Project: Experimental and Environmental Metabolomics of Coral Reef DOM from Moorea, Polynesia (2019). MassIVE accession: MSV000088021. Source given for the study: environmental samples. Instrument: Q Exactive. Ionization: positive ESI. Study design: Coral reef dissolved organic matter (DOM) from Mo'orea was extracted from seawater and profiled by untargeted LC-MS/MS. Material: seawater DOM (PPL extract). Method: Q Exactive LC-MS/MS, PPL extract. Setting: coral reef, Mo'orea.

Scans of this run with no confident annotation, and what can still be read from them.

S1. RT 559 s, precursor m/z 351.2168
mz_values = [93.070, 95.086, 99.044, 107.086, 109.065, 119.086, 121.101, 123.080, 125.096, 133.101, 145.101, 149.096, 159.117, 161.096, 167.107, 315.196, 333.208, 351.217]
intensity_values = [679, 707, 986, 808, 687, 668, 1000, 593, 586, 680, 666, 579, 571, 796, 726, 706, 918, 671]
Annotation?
C20H31O5+; most likely C20H30O5 as [M+H]+. No structure assigned.
Annotated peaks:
351.217 precursor
315.196 C20H27O3+ (loss of 2 H2O)
167.107 C10H15O2+ (loss of C10H16O3)
161.096 C11H13O+ (loss of C9H18O4)
159.117 C12H15+ (loss of C8H16O5)
125.096 C8H13O+
119.086 C9H11+
109.065 C7H9O+
107.086 C8H11+
99.044 C5H7O2+
95.086 C7H11+
93.070 C7H9+

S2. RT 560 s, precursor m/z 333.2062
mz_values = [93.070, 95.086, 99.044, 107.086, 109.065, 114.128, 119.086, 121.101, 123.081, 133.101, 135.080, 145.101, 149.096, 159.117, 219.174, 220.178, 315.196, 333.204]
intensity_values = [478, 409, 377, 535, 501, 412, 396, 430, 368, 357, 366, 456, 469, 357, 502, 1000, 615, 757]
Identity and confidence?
Neutral losses: H2O to 315.196. By mass alone: 159.117 C12H15+, 119.086 C9H11+, 114.128 C7H16N+, 109.065 C7H9O+, 107.086 C8H11+, 99.044 C5H7O2+, 95.086 C7H11+, 93.070 C7H9+.

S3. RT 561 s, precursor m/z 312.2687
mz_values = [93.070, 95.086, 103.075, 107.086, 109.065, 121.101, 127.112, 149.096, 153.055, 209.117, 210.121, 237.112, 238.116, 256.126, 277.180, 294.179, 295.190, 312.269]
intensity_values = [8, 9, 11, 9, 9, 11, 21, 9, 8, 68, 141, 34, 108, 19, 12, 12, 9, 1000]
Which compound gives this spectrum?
By mass alone: 109.065 C7H9O+, 107.086 C8H11+, 103.075 C5H11O2+, 95.086 C7H11+, 93.070 C7H9+.

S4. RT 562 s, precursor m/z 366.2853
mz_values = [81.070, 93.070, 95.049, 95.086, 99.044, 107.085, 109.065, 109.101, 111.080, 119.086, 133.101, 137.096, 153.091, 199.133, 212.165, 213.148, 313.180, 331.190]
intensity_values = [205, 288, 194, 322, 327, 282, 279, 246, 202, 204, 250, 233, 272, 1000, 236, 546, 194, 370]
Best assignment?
By mass alone: 137.096 C9H13O+, 119.086 C9H11+, 111.080 C7H11O+, 109.101 C8H13+, 109.065 C7H9O+, 107.085 C8H11+, 99.044 C5H7O2+, 95.086 C7H11+, 95.049 C6H7O+, 93.070 C7H9+, 81.070 C6H9+.

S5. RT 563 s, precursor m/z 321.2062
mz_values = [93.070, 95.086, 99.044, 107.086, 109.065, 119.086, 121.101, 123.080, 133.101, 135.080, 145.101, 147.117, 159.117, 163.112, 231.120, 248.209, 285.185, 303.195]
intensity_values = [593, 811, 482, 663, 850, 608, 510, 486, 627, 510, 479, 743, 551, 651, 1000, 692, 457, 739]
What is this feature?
C19H29O4+; most likely C19H28O4 as [M+H]+. No structure assigned.
Annotated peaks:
303.195 C19H27O3+ (loss of H2O)
285.185 C19H25O2+ (loss of 2 H2O)
163.112 C11H15O+ (loss of C8H14O3)
159.117 C12H15+ (loss of C7H14O4)
147.117 C11H15+ (loss of C8H14O4)
119.086 C9H11+
109.065 C7H9O+
107.086 C8H11+
99.044 C5H7O2+
95.086 C7H11+
93.070 C7H9+

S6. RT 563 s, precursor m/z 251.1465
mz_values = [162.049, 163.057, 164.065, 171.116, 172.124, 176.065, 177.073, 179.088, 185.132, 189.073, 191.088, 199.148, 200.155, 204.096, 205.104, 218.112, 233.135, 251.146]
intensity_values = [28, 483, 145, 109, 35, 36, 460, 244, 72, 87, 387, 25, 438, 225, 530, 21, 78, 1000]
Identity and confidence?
Tentative composition C15H23OS+.
Annotated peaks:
251.146 precursor
205.104 C13H17S+ (loss of C2H6O)
204.096 C13H16S+•
200.155 C15H20+•
199.148 C15H19+ (loss of H4OS)
191.088 C12H15S+ (loss of C3H8O)
189.073 C12H13S+ (loss of C3H10O)
185.132 C14H17+ (loss of CH6OS)
179.088 C11H15S+ (loss of C4H8O)
177.073 C11H13S+ (loss of C4H10O)
171.116 C13H15+ (loss of C2H8OS)
164.065 C10H12S+•
163.057 C10H11S+ (loss of C5H12O)

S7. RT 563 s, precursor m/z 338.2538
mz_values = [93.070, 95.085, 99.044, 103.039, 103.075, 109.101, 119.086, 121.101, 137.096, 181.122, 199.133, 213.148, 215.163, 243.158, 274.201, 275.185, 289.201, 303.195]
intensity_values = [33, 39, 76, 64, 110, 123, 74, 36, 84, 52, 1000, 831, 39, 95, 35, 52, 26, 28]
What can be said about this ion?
C16H36NO6+; most likely C16H32O6 as [M+NH4]+. No structure assigned. Much of the strong signal is not assigned to this ion.

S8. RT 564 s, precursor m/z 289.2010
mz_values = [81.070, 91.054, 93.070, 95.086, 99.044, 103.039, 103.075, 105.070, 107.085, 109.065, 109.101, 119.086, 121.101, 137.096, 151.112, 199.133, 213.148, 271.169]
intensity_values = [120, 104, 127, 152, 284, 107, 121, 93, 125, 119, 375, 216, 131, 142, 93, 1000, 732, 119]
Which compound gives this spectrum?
C15H29O5+; most likely C15H28O5 as [M+H]+. No structure assigned.
Annotated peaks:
213.148 C12H21O3+ (loss of C3H8O2)
199.133 C11H19O3+ (loss of C4H10O2)
151.112 C10H15O+ (loss of C5H14O4)
137.096 C9H13O+ (loss of C6H16O4)
119.086 C9H11+ (loss of C6H18O5)
109.101 C8H13+ (loss of C7H16O5)
109.065 C7H9O+ (loss of C8H20O4)
107.085 C8H11+ (loss of C7H18O5)
105.070 C8H9+ (loss of C7H20O5)
103.075 C5H11O2+ (loss of C10H18O3)
103.039 C4H7O3+ (loss of C11H22O2)
99.044 C5H7O2+ (loss of C10H22O3)
95.086 C7H11+ (loss of C8H18O5)
93.070 C7H9+ (loss of C8H20O5)
91.054 C7H7+ (loss of C8H22O5)
81.070 C6H9+

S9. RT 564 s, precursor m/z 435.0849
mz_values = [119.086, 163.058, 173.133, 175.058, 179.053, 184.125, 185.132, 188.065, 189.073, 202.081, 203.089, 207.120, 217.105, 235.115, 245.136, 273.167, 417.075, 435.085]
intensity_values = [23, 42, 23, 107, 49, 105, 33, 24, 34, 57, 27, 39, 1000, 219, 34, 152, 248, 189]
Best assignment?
Candidate ion formulas, none certain: C19H24BrN4OS+ (score 0.49, explains 93%). Neutral losses: H2O to 417.075.

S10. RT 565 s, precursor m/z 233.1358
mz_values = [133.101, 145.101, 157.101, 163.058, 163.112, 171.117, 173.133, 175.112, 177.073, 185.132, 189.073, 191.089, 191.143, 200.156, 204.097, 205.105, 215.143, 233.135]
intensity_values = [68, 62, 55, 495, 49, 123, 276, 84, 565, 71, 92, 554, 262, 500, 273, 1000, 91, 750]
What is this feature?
Candidate ion formulas, none certain: C15H21S+ (score 0.79, explains 85%). If C15H21S+: main product ions: 205.105 C13H17S+, 191.089 C12H15S+, 189.073 C12H13S+, 185.132 C14H17+, 177.073 C11H13S+, 173.133 C13H17+, 171.117 C13H15+, 163.058 C10H11S+, 157.101 C12H13+. Neutral losses: C2H4 to 205.105, C3H6 to 191.089, C4H8 to 177.073.

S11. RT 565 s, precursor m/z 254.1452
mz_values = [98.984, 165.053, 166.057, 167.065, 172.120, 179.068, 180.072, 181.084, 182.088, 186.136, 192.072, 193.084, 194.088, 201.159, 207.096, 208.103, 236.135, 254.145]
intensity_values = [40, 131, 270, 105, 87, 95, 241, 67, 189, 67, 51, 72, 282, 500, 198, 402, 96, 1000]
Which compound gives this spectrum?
Neutral losses: H2O to 236.135, C2H6O to 208.103.

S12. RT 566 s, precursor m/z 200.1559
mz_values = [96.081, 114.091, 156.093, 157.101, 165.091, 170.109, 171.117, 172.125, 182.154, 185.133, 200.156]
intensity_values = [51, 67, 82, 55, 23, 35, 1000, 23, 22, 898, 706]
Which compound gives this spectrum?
By mass alone: 171.117 C13H15+, 157.101 C12H13+.

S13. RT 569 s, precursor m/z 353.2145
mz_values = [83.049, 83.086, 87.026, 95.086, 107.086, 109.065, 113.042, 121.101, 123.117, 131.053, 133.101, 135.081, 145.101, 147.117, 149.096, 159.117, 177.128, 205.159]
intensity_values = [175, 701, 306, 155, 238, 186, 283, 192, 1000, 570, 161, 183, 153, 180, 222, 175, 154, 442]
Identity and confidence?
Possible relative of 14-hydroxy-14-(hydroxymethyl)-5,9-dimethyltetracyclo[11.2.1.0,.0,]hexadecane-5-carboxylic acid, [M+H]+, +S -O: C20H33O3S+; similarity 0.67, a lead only. Candidate ion formulas, none certain: C20H33O3S+ (score 0.56, explains 100%). If C20H33O3S+: peaks explained: 205.159 C14H21O+, 177.128 C12H17O+, 159.117 C12H15+, 147.117 C11H15+, 131.053 C6H11OS+, 123.117 C9H15+, 113.042 C6H9S+, 109.065 C7H9O+, 107.086 C8H11+, 95.086 C7H11+, 87.026 C4H7S+, 83.086 C6H11+, 83.049 C5H7O+.

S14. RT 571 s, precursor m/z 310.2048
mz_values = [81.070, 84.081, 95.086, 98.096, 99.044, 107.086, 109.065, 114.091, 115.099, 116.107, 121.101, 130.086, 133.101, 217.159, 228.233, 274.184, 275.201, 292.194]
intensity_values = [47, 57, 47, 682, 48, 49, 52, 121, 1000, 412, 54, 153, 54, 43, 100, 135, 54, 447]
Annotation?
C14H32NO4S+; most likely C14H31NO4S as [M+H]+. No structure assigned.
Annotated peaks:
292.194 C14H30NO3S+ (loss of H2O)
274.184 C14H28NO2S+ (loss of 2 H2O)
228.233 C14H30NO+ (loss of H2O3S)
130.086 C6H12NO2+ (loss of C8H20O2S)
116.107 C6H14NO+ (loss of C8H18O3S)
114.091 C6H12NO+ (loss of C8H20O3S)
109.065 C7H9O+
107.086 C8H11+
99.044 C5H7O2+
98.096 C6H12N+
95.086 C7H11+
84.081 C5H10N+
81.070 C6H9+

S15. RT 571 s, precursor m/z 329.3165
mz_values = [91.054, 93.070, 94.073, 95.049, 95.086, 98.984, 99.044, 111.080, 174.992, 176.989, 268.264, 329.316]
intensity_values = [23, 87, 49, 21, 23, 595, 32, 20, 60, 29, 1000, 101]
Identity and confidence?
Tentatively N,N-dimethyl-3-(tetradecanoylamino)propan-1-amine oxide, CCCCCCCCCCCCCC(=O)NCCC[N+](C)(C)[O-] or a related isomer (C19H40N2O2, [M+H]+). Class: Fatty Acyls.
Annotated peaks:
329.316 precursor
268.264 C17H34NO+ (loss of C2H7NO)
93.070 C7H9+
Ranked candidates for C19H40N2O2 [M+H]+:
69% N,N-dimethyl-3-(tetradecanoylamino)propan-1-amine oxide, CCCCCCCCCCCCCC(=O)NCCC[N+](C)(C)[O-]
31% something else

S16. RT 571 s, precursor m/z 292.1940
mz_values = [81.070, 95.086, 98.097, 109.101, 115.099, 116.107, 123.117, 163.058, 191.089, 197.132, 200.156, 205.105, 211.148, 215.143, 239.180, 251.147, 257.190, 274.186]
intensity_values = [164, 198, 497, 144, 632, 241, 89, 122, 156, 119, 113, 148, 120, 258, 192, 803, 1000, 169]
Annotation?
Ion formula C14H30NO3S+; adduct and structure open.

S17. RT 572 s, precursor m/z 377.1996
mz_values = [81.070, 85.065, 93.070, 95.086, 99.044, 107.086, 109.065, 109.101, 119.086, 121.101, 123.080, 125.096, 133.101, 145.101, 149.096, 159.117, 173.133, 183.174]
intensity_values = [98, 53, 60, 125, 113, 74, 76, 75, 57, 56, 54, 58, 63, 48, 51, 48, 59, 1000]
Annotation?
Candidate ion formulas, none certain: C18H33O6S+ (score 0.29, explains 100%). By mass alone: 173.133 C13H17+, 125.096 C8H13O+, 119.086 C9H11+, 109.101 C8H13+, 109.065 C7H9O+, 107.086 C8H11+, 99.044 C5H7O2+, 95.086 C7H11+, 93.070 C7H9+, 85.065 C5H9O+, 81.070 C6H9+.

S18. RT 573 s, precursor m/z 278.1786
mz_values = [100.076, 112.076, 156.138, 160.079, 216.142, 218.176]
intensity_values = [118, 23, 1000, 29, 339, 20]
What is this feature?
C13H28NO3S+; most likely C13H27NO3S as [M+H]+. No structure assigned.
Annotated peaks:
216.142 C11H22NOS+ (loss of C2H6O2)
156.138 C9H18NO+ (loss of C4H10O2S)
100.076 C5H10NO+ (loss of C8H18O2S)
Ranked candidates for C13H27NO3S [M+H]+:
12% CCCCN(CCCC)C(=O)SCCOCCO (in silico)
88% something else

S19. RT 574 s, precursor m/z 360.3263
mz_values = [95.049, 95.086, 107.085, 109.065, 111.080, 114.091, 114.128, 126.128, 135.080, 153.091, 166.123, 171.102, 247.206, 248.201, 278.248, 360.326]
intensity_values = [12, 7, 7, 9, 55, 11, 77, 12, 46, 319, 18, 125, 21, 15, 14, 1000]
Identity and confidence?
Tentative composition C24H42NO+. This scan alone may not settle the call.

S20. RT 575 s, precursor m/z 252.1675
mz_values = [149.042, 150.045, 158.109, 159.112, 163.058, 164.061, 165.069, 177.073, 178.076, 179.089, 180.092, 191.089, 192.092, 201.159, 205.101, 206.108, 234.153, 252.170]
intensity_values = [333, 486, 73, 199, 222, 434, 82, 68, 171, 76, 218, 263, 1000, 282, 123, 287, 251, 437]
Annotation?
Tentative composition C15H23O3+. What was isolated is the M+1 isotope of that ion.

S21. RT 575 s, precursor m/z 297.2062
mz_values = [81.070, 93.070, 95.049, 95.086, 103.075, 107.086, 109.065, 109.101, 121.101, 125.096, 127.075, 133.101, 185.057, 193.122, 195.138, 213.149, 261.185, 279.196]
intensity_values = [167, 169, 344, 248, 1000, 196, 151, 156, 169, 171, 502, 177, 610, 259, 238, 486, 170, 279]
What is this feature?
Tentative composition C17H29O4+.
Annotated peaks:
279.196 C17H27O3+ (loss of H2O)
261.185 C17H25O2+ (loss of 2 H2O)
213.149 C12H21O3+ (loss of C5H8O)
195.138 C12H19O2+ (loss of C5H10O2)
193.122 C12H17O2+ (loss of C5H12O2)
127.075 C7H11O2+ (loss of C10H18O2)
125.096 C8H13O+ (loss of C9H16O3)
109.101 C8H13+ (loss of C9H16O4)
109.065 C7H9O+ (loss of C10H20O3)
107.086 C8H11+ (loss of C9H18O4)
103.075 C5H11O2+ (loss of C12H18O2)
95.086 C7H11+
95.049 C6H7O+
93.070 C7H9+
81.070 C6H9+

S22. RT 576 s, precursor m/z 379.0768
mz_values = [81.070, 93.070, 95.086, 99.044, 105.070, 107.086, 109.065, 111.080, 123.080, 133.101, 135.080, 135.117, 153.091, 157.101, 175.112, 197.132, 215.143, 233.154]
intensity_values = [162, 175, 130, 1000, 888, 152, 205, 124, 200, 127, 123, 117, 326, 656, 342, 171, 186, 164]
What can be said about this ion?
Candidate ion formulas, none certain: C16H15N2O9+ (score 0.13, explains 87%); C19H20ClO4S+ (score 0.11, explains 96%). By mass alone: 157.101 C12H13+, 153.091 C9H13O2+, 135.117 C10H15+, 111.080 C7H11O+, 109.065 C7H9O+, 107.086 C8H11+, 105.070 C8H9+, 99.044 C5H7O2+, 95.086 C7H11+, 93.070 C7H9+, 81.070 C6H9+.

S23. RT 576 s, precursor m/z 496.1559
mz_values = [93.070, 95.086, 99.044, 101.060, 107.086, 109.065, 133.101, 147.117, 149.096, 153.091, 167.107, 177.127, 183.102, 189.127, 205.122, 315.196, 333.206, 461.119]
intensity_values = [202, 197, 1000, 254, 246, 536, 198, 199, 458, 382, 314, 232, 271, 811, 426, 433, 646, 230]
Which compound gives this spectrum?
Candidate ion formulas, none certain: C17H32NNaO12P+ (score 0.08, explains 100%). Neutral losses: H2O + NH3 to 461.119. By mass alone: 167.107 C10H15O2+, 153.091 C9H13O2+, 147.117 C11H15+, 109.065 C7H9O+, 107.086 C8H11+, 101.060 C5H9O2+, 99.044 C5H7O2+, 95.086 C7H11+, 93.070 C7H9+.

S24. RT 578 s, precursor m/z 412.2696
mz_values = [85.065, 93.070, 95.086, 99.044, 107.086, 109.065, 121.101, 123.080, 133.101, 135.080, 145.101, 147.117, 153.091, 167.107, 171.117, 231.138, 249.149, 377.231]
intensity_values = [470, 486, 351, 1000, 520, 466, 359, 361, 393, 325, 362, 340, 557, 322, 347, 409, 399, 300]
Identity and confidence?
C22H38NO6+; most likely C22H34O6 as [M+NH4]+. No structure assigned.
Annotated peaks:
249.149 C15H21O3+ (loss of C7H17NO3)
171.117 C13H15+
167.107 C10H15O2+
153.091 C9H13O2+
147.117 C11H15+
109.065 C7H9O+
107.086 C8H11+
99.044 C5H7O2+
95.086 C7H11+
93.070 C7H9+
85.065 C5H9O+

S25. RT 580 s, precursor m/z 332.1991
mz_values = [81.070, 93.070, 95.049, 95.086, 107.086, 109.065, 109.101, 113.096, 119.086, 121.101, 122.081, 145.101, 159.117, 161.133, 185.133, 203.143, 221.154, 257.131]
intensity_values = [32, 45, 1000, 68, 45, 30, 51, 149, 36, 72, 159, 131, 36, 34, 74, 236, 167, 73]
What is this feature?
By mass alone: 122.081 C4H12NO3+, 113.096 C7H13O+, 109.101 C8H13+, 95.086 C7H11+, 95.049 C6H7O+.
